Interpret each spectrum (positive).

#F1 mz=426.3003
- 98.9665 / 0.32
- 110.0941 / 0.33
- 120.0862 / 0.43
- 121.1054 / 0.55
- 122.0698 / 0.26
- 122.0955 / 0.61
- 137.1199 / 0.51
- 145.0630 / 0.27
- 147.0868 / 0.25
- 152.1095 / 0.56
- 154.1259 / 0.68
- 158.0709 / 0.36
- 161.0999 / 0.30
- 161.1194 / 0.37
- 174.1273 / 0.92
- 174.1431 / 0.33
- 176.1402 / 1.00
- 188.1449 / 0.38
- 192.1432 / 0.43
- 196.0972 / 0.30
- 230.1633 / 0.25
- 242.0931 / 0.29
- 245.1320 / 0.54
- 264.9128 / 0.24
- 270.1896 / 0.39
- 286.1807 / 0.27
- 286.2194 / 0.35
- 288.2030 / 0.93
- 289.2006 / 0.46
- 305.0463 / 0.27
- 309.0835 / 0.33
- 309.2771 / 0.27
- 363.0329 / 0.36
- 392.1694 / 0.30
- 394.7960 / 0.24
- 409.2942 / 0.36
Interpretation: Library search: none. Formula: undetermined. Fragments with one fitting formula: 174.1273 C12H16N+, 158.0709 C9H8N3+, 122.0955 C8H12N+. Eluted at 441 s.

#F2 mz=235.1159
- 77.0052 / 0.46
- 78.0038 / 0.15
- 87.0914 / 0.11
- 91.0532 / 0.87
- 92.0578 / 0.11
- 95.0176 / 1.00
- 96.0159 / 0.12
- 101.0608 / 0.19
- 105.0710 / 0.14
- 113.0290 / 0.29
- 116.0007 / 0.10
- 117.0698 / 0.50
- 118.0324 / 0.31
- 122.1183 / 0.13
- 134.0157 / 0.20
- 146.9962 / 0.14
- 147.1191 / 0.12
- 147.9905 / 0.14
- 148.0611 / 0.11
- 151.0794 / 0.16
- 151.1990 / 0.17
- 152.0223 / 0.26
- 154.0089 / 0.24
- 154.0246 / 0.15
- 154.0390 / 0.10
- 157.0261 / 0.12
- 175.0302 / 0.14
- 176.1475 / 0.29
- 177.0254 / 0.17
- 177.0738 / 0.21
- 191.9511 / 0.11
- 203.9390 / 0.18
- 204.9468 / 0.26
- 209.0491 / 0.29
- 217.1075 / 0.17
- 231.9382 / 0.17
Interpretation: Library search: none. Formula: undetermined. Fragments with one fitting formula: 117.0698 C9H9+, 87.0914 C4H11N2+. Eluted at 438 s.

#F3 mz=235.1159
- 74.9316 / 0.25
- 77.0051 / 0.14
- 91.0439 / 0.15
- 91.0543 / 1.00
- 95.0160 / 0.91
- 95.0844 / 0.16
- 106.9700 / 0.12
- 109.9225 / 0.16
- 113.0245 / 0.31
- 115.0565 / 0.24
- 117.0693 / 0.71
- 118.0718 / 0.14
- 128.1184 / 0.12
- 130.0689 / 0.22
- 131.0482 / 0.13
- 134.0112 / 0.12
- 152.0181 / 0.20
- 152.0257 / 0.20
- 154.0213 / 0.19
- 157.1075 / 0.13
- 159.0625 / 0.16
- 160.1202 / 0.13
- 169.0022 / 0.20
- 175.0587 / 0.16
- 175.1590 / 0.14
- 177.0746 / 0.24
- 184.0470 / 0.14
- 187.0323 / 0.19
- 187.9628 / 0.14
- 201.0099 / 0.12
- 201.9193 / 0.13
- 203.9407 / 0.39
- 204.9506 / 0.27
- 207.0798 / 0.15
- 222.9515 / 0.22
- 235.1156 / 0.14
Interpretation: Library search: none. Formula: undetermined. Fragments with one fitting formula: 157.1075 C6H13N4O+, 117.0693 C9H9+, 91.0543 C7H7+. Commonly read as 91.0543 (benzyl or tropylium), though other structures fit. Eluted at 439 s.

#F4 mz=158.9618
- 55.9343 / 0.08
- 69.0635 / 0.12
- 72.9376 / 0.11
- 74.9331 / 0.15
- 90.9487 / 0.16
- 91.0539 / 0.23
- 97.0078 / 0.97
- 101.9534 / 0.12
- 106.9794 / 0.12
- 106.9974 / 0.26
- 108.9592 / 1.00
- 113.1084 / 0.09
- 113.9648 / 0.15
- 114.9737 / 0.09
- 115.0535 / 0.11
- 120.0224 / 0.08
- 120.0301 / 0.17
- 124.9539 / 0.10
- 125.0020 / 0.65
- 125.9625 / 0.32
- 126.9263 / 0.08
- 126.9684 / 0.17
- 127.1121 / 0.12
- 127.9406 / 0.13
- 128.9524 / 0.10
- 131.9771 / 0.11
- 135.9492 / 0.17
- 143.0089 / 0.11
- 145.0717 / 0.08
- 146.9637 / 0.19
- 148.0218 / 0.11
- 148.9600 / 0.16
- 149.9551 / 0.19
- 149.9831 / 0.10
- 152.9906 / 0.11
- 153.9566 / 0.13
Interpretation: Reads as inorganic or metal-containing ion. A better scan would help confirm this. Estimated probability 0.78. Eluted at 437 s.

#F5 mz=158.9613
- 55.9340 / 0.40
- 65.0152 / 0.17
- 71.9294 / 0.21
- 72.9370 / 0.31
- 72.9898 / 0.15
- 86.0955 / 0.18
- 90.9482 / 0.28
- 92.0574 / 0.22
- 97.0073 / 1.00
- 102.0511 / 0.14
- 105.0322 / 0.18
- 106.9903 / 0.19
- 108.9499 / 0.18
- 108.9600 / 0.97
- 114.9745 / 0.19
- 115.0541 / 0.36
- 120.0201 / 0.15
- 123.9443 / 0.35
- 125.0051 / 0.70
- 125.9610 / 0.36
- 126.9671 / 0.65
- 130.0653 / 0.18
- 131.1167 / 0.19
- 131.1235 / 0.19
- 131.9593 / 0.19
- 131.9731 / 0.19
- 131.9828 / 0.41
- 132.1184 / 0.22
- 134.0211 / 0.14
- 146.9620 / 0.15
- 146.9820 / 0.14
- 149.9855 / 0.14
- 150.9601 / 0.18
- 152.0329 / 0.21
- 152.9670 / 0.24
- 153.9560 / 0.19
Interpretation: Reads as inorganic or metal-containing ion. Estimated probability 0.80. Eluted at 436 s.

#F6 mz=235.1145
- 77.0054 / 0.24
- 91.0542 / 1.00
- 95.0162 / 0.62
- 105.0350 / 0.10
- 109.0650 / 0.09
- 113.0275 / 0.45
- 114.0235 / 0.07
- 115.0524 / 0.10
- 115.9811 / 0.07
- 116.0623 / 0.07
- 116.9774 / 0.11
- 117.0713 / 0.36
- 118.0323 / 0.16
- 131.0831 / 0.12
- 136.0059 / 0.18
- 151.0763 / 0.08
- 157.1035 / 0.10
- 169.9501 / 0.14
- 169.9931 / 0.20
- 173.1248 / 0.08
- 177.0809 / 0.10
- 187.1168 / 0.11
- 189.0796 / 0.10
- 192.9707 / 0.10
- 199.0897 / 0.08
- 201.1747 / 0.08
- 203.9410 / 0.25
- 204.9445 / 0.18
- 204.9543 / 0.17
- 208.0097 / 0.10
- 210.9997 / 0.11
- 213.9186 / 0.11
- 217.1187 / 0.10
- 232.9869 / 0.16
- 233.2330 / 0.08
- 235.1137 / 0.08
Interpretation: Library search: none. Formula: undetermined. Fragments with one fitting formula: 109.0650 C7H9O+, 91.0542 C7H7+. Commonly read as 91.0542 (benzyl or tropylium), though other structures fit. Eluted at 441 s.

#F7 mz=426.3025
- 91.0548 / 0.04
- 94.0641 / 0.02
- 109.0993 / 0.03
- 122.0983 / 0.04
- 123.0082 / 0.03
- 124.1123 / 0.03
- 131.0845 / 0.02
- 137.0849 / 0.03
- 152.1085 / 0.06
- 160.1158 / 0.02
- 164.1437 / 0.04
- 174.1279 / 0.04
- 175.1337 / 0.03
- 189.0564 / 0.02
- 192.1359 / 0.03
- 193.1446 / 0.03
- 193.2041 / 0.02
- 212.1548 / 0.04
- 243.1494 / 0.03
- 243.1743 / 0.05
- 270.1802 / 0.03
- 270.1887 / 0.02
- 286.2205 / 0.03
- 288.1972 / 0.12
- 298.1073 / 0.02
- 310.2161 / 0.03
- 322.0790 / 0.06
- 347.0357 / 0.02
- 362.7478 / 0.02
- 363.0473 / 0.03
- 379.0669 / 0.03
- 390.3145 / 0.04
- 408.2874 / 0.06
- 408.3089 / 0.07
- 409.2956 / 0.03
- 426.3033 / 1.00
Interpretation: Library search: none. Formula: undetermined. Fragments with one fitting formula: 174.1279 C12H16N+, 164.1437 C11H18N+, 124.1123 C8H14N+, 91.0548 C7H7+. Commonly read as 91.0548 (benzyl or tropylium), though other structures fit. Eluted at 440 s.

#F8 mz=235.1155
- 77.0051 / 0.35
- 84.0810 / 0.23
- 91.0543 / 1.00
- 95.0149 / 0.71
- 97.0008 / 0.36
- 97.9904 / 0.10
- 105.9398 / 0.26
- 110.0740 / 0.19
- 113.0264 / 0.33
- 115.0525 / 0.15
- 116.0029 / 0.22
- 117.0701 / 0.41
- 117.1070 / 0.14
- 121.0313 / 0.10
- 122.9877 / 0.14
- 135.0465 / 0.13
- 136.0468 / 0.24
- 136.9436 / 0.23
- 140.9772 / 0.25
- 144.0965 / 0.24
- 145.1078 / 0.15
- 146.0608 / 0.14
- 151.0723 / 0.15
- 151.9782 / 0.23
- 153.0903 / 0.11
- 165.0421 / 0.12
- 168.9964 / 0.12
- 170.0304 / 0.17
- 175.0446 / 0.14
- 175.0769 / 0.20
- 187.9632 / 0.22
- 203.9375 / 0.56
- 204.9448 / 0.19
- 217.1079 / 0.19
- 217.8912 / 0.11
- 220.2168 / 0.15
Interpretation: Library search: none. Formula: undetermined. Fragments with one fitting formula: 145.1078 C5H13N4O+, 117.0701 C9H9+, 91.0543 C7H7+, 84.0810 C5H10N+. Commonly read as 91.0543 (benzyl or tropylium), 84.0810 (lysine or pipecolate immonium), though other structures fit. Eluted at 435 s.

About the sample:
Species: Dictyotales
Instrument: UHPLC-ESI-MS qTof
Preparation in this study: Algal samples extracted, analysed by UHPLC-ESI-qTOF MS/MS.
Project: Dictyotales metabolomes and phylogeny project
